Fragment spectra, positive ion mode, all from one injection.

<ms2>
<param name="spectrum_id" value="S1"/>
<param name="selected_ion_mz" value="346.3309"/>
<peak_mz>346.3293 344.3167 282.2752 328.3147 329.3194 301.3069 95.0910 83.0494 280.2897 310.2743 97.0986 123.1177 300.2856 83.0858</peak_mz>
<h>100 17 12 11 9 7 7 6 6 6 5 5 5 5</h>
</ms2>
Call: Tentative composition C20H44NO3+. Observed at 7.7 min.

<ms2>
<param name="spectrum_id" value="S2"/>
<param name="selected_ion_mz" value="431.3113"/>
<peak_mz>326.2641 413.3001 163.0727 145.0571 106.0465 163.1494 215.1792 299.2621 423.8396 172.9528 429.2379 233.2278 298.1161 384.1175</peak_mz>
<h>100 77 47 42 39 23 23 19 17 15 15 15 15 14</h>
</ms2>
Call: Tentative composition C22H43N2O6+. This scan alone may not settle the call. Observed at 7.7 min.

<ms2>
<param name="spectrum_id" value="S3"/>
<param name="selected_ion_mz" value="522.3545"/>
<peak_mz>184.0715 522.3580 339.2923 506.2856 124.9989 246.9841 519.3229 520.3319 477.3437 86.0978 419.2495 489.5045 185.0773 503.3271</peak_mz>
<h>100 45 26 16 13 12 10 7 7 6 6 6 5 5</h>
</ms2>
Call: Ion formula C26H53NO7P+; adduct and structure open. Observed at 7.8 min.

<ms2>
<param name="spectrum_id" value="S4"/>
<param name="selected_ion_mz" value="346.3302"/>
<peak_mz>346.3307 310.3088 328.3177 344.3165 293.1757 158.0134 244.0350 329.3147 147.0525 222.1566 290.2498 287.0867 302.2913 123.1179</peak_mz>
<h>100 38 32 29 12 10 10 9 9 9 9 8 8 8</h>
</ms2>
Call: Tentative composition C20H44NO3+. Observed at 7.8 min.

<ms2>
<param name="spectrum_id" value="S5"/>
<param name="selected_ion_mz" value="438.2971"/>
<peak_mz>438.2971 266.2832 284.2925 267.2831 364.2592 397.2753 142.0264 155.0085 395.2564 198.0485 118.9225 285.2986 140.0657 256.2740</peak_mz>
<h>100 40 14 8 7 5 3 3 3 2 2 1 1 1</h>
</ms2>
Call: Tentatively the lipid LPE O-16:1 (C21H44NO6P, [M+H]+). This scan alone may not settle the call. Observed at 7.8 min.
Peaks:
  m/z 142.0264 C2H9NO4P+
  m/z 266.2832 C18H36N+ (C3H9O6P lost)
  m/z 364.2592 C18H39NO4P+ (C3H6O2 lost)
  m/z 395.2564 C19H40O6P+ (C2H5N lost)
  m/z 438.2971 C21H45NO6P+ precursor

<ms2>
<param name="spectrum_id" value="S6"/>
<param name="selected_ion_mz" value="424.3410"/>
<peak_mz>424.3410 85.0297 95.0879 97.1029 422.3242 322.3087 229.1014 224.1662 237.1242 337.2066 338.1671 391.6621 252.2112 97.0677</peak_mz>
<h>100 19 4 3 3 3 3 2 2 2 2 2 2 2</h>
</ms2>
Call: Tentative composition C25H46NO4+. Observed at 7.8 min.

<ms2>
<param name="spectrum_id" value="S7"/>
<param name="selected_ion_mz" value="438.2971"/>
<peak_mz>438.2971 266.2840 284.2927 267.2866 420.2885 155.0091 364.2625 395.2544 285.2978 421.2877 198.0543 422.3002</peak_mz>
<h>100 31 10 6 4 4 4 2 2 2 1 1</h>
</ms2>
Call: Tentatively the lipid LPE O-16:1 (C21H44NO6P, [M+H]+). This scan alone may not settle the call. Observed at 7.8 min.
Peaks:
  m/z 155.0091 C3H8O5P+
  m/z 266.2840 C18H36N+ (C3H9O6P lost)
  m/z 395.2544 C19H40O6P+ (C2H5N lost)
  m/z 438.2971 C21H45NO6P+ precursor

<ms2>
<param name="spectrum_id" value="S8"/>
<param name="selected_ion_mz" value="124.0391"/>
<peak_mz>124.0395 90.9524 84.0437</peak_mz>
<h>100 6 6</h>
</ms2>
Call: Tentative composition C6H6NO2+. This scan alone may not settle the call. Observed at 7.8 min.

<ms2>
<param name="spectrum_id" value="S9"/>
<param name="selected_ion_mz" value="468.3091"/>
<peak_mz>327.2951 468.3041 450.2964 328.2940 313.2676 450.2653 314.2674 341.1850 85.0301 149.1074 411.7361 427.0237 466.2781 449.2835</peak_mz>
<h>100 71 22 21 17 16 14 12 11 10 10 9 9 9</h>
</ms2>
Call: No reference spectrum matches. Formula: undetermined. By mass alone: 149.1074 C9H13N2+. Observed at 7.9 min.

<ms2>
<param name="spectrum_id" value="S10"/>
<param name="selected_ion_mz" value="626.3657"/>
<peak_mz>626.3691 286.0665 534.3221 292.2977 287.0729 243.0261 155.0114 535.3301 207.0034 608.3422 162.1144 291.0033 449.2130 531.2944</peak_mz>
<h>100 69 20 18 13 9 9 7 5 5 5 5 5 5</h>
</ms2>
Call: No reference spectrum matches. Formula: undetermined. Observed at 7.9 min.

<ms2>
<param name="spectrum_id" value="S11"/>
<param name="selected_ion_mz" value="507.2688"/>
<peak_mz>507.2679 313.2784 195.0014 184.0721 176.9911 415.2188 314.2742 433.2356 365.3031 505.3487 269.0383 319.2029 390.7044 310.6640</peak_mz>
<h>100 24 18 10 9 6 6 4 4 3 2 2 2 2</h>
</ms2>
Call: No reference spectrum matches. Formula: undetermined. Observed at 7.9 min.

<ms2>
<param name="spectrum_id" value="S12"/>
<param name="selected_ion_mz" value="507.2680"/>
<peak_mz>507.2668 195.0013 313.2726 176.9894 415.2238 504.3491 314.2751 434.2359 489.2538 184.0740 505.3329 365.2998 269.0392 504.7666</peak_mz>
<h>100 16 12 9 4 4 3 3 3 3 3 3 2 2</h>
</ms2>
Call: Tentative composition C22H45NaO9P+. Observed at 7.9 min.

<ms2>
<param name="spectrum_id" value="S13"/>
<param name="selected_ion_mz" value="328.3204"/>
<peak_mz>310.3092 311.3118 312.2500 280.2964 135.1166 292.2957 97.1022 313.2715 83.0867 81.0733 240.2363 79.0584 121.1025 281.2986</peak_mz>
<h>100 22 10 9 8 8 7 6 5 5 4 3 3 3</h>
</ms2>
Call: Likely formula C20H41NO2 ([M+H]+, ion C20H42NO2+). Observed at 8.0 min.
Peaks:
  m/z 135.1166 C10H15+ (C10H27NO2 lost)
  m/z 310.3092 C20H40NO+ (H2O lost)

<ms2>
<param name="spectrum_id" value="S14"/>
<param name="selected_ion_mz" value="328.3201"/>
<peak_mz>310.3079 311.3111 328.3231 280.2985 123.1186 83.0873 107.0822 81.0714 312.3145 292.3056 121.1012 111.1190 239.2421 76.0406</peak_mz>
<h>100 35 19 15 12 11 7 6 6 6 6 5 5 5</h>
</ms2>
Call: Likely formula C20H41NO2 ([M+H]+, ion C20H42NO2+). Observed at 8.0 min.

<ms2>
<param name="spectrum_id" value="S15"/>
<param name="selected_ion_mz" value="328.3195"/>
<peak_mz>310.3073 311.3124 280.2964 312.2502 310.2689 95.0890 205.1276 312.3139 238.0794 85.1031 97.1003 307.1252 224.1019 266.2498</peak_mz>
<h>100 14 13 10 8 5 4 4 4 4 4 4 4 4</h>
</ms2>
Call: Tentative composition C20H42NO2+. Observed at 8.0 min.

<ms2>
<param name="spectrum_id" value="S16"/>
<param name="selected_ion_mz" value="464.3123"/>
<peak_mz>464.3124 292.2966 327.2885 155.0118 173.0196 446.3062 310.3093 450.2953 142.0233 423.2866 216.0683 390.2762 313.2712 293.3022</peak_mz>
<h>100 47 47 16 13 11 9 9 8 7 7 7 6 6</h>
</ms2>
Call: Ion formula C23H47NO6P+; adduct and structure open. This scan alone may not settle the call. Observed at 8.0 min.

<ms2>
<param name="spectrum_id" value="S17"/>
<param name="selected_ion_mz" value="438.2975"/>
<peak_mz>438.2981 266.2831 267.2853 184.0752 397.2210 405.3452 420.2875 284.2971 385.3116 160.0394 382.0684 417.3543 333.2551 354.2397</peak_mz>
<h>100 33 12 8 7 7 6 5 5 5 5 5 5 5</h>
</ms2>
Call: Tentative composition C23H45KNO4+. This ion alone may not settle the call. Observed at 8.0 min.

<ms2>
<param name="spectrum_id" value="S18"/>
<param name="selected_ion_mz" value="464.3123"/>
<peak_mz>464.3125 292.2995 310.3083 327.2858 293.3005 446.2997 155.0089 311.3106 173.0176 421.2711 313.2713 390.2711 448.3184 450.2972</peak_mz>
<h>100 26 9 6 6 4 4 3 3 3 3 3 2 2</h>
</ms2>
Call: Ion formula C23H47NO6P+; adduct and structure open. This scan alone may not settle the call. Observed at 8.0 min.

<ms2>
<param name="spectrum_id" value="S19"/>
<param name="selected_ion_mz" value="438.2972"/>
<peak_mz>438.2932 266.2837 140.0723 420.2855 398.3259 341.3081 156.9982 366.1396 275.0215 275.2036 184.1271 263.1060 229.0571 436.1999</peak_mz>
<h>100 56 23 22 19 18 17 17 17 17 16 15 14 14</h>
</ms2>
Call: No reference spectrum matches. Formula: undetermined. Losses from the precursor: H2O to 420.2855. Observed at 8.0 min.

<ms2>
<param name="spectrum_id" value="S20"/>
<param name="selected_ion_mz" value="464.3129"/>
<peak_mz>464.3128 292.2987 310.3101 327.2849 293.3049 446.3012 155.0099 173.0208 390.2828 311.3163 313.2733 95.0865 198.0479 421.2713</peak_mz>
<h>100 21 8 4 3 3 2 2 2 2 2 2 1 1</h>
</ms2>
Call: Tentatively the lipid LPE O-18:2 (C23H46NO6P, [M+H]+). Observed at 8.0 min.
Peaks:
  m/z 155.0099 C3H8O5P+
  m/z 173.0208 C3H10O6P+
  m/z 292.2987 C20H38N+ (C3H9O6P lost)
  m/z 310.3101 C20H40NO+ (C3H7O5P lost)
  m/z 313.2733 C19H37O3+ (C4H10NO3P lost)
  m/z 421.2713 C21H42O6P+ (C2H5N lost)
  m/z 446.3012 C23H45NO5P+ (H2O lost)
  m/z 464.3128 C23H47NO6P+ precursor

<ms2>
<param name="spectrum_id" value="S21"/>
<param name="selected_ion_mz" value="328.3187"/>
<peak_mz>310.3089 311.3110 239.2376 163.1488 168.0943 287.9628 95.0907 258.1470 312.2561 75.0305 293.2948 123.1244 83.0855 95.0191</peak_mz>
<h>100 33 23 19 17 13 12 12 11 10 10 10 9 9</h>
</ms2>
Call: Tentative composition C20H42NO2+. Observed at 8.1 min.

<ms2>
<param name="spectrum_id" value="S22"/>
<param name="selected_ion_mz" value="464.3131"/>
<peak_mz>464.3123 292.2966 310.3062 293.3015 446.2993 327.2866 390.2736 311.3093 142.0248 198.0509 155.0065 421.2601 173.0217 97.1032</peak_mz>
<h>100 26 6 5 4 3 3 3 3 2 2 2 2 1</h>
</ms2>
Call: Ion formula C23H47NO6P+; adduct and structure open. This scan alone may not settle the call. Observed at 8.1 min.

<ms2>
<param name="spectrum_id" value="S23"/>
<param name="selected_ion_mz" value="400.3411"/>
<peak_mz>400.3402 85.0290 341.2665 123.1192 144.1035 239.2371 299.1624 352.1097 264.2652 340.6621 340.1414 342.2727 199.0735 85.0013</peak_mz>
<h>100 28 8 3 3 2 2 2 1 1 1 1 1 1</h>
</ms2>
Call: Ion formula C23H46NO4+; adduct and structure open. This scan alone may not settle the call. Observed at 8.1 min.
Peaks:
  m/z 85.0290 C4H5O2+
  m/z 239.2371 C16H31O+ (C7H15NO3 lost)
  m/z 341.2665 C20H37O4+ (C3H9N lost)
  m/z 400.3402 C23H46NO4+ precursor

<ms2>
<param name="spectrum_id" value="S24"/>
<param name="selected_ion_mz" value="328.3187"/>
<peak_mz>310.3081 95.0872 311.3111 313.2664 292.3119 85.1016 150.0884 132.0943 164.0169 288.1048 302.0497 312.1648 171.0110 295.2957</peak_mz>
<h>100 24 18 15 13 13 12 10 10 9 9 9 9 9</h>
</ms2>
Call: Tentative composition C20H42NO2+. This scan alone may not settle the call. Observed at 8.1 min.

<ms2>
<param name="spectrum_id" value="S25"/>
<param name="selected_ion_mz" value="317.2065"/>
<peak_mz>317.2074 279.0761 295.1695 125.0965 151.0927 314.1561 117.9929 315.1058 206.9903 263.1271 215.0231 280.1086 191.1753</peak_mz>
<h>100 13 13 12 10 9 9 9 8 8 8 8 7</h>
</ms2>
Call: Tentative composition C18H30NaO3+. This ion alone may not settle the call. Observed at 8.1 min.

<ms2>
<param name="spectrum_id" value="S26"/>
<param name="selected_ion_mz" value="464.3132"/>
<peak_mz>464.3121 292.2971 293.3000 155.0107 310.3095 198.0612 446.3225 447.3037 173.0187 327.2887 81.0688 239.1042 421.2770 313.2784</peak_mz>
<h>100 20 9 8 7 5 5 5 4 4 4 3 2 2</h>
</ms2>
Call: Ion formula C23H47NO6P+; adduct and structure open. Observed at 8.2 min.

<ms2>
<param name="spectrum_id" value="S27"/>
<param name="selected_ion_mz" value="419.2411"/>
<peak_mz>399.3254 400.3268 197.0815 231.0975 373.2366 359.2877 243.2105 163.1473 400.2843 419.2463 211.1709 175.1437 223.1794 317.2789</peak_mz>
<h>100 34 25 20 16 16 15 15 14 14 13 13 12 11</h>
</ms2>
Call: Tentative composition C24H35O6+. This scan alone may not settle the call. Some main peaks are unassigned, so the spectrum may be mixed. Observed at 8.2 min.

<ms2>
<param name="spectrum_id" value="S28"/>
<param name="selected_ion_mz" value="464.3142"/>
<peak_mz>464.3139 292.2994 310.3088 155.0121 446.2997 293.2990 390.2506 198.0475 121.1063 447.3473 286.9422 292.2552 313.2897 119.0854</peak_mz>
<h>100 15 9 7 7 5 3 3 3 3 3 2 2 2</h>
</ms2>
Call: Ion formula C23H47NO6P+; adduct and structure open. This scan alone may not settle the call. Observed at 8.2 min.

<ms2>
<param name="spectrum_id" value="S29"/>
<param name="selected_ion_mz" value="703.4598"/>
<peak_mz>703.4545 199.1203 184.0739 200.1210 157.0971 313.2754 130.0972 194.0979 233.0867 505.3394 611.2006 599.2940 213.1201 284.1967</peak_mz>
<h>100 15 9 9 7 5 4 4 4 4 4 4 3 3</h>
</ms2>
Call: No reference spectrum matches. Formula: undetermined. By mass alone: 157.0971 C7H13N2O2+, 130.0972 C5H12N3O+. Observed at 8.2 min.

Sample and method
Species: Mus musculus
Instrument: maXis
Method: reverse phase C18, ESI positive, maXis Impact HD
Health: T1d, NASH driven HCC
Strain: C57Bl/6
Extract: ethanol-water (9:1)
Antibiotics: none
Treatment: high-fat diet
Material: feces
Time: 6 months
Data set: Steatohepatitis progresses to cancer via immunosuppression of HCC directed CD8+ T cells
